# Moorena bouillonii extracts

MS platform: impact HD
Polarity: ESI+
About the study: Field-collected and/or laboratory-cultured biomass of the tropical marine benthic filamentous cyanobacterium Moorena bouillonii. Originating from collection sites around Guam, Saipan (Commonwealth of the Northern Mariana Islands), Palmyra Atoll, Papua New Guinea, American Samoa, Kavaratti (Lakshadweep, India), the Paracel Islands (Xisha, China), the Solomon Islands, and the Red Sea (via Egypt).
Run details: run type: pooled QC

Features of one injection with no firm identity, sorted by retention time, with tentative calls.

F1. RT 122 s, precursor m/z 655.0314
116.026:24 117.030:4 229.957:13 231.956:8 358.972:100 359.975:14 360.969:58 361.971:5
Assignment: Reads as inorganic or metal-containing ion. (p = 0.80)

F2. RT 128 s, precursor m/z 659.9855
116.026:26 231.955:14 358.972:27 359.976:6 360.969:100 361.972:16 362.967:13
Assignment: Reads as inorganic or metal-containing ion. (p = 0.80)

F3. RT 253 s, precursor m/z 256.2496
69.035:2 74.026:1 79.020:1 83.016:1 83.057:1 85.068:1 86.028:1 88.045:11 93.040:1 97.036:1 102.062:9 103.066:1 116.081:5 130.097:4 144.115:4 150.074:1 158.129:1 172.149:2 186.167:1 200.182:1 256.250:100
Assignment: Unknown.

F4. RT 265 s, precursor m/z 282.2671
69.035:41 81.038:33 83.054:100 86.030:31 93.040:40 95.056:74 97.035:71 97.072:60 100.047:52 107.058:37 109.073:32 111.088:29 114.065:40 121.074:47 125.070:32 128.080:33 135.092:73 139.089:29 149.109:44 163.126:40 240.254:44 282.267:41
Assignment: Not annotated.

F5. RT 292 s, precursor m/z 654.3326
337.016:11 393.081:16 469.113:6 525.180:23[C25H35O8P2+] 526.181:7 581.242:100[C29H43O8P2+ (C4H11N lost)] 582.246:36 583.248:7 637.306:63[C33H51O8P2+ (NH3 lost)] 638.309:22 639.315:5
Assignment: Best ion formula, uncertain: C33H54NO8P2+. This spectrum alone may not be enough to confirm it. (p = 0.65).
Possible structures for C33H50O8P2 [M+NH4]+ (probability): CC(C)(C)c1ccc(OP2(=O)OCC3(CO2)COP(=O)(Oc2ccc(C(C)(C)C)cc2C(C)(C)C)OC3)c(C(C)(C)C)c1: 0.30; not listed: 0.70

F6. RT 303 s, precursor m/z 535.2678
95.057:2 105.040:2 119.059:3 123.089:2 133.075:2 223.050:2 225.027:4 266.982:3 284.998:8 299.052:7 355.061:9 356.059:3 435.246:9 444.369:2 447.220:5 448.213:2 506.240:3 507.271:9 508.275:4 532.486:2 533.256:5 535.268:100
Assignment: Mass differences fit CO to 507.271.

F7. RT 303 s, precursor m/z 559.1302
121.039:4[C6H5N2O+] 156.114:4 225.027:8[C10H6N2NaO3+] 283.246:3 286.993:3 299.057:9 301.054:4 356.059:3 357.058:4 556.324:12 557.255:6 557.327:4 557.417:4 559.128:100[C26H25ClN6NaO3S+ (precursor)]
Assignment: Best ion formula, uncertain: C26H25ClN6NaO3S+. A better scan would help confirm this. (p = 0.73).
Possible structures for C26H25ClN6O3S [M+Na]+ (probability): N#CCCN(C1CCCC1)S(=O)(=O)c1ccc(Nc2ncc3c(n2)-c2ccc(Cl)cc2NC(=O)C3)cc1: 0.08; [C-]#[N+]CCN(C1CCCC1)S(=O)(=O)c1ccc(Nc2ncc3c(n2)-c2ccc(Cl)cc2NC(=O)C3)cc1: 0.03; not listed: 0.89

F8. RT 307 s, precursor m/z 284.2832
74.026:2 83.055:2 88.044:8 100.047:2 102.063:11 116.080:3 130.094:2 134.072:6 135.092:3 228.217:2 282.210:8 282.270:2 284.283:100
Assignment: No confident match or formula.
